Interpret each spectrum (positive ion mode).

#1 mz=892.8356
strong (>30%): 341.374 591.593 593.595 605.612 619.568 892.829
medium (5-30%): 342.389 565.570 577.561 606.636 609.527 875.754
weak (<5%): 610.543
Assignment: Ion formula probably C56H110NO6+. Observed at 28.8 min.

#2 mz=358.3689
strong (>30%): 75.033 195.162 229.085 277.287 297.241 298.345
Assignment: Ion formula probably C22H48NO2+. Observed at 29.2 min.

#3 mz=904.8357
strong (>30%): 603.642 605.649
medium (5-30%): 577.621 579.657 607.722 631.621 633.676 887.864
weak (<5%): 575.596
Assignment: The ion is C57H110NO6+. A better scan would help confirm this. Observed at 28.8 min.

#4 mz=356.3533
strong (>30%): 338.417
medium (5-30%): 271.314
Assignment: The ion is C22H46NO2+. Some main peaks are unassigned, so the spectrum may be mixed. Observed at 29.2 min.

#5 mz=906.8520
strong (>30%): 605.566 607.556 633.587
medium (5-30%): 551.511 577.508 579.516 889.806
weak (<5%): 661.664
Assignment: The ion is C57H112NO6+. Observed at 29.1 min.

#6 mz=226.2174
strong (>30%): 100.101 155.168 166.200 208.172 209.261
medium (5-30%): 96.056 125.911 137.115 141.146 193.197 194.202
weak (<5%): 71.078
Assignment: Ion formula probably C14H28NO+. Some main peaks are unassigned, so the spectrum may be mixed. Observed at 28.9 min.

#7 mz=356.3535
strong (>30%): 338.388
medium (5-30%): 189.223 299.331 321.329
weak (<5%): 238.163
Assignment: The ion is C22H46NO2+. Some main peaks are unassigned, so the spectrum may be mixed. Observed at 29.1 min.

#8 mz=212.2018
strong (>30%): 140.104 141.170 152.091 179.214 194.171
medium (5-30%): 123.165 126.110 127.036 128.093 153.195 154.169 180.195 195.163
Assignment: Ion formula probably C13H26NO+. A better scan would help confirm this. Some main peaks are unassigned, so the spectrum may be mixed. Observed at 29.2 min.

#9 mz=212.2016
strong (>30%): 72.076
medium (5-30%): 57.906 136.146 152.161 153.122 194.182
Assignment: Ion formula probably C13H26NO+. A better scan would help confirm this. Some main peaks are unassigned, so the spectrum may be mixed. Observed at 28.9 min.

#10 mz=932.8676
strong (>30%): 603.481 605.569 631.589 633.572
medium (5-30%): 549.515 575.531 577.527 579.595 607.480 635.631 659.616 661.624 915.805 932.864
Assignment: The ion is C59H114NO6+. Observed at 29.2 min.

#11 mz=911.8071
strong (>30%): 911.807 [precursor]
medium (5-30%): 605.553 606.556 607.568 627.535 [C39H72NaO4+] 628.538 629.550 [C39H74NaO4+] 633.584 655.566 [C41H76NaO4+]
weak (<5%): 95.088 97.103 109.104 123.120 239.238 [C16H31O+] 265.254 [C18H33O+] 267.269 [C18H35O+] 577.521 578.525 579.537 580.541 599.504 [C37H68NaO4+] 600.507 601.519 [C37H70NaO4+] 602.524 608.571 630.553 634.588 656.570
Assignment: Likely formula C57H108O6 ([M+Na]+, ion C57H108NaO6+). Confidence 0.87. Observed at 29.1 min.

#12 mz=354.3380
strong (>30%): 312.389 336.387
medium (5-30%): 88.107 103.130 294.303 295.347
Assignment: Ion formula probably C22H44NO2+. A better scan would help confirm this. Some main peaks are unassigned, so the spectrum may be mixed. Observed at 29.3 min.

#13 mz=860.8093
strong (>30%): 198.186 [C12H24NO+] 553.512 575.497 580.545 581.544 603.526 [C38H69NO4+•]
medium (5-30%): 95.086 [C7H11+] 100.083 109.102 [C8H13+] 111.117 [C8H15+] 187.809 271.283 460.971 552.511 558.559 564.535 [C36H70NO3+] 566.358 574.489 602.525 635.685 664.186 678.627 831.555
Assignment: Ion formula probably C55H106NO5+. Confidence 0.65. Observed at 28.8 min.

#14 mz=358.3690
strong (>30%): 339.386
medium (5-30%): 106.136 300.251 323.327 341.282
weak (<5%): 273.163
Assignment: Ion formula probably C22H48NO2+. Some main peaks are unassigned, so the spectrum may be mixed. Observed at 28.9 min.

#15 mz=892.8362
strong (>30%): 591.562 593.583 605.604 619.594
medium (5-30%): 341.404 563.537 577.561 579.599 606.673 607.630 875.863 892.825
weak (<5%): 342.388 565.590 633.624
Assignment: Ion formula probably C56H110NO6+. Observed at 29.0 min.

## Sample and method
Sample origin: Homo sapiens
Acquired on: LTQ Orbitrap Velos
Material: cells
Treatment: viral protein NSP13 plasmid
Time: 48 h
Strain: HEK293T
Dataset: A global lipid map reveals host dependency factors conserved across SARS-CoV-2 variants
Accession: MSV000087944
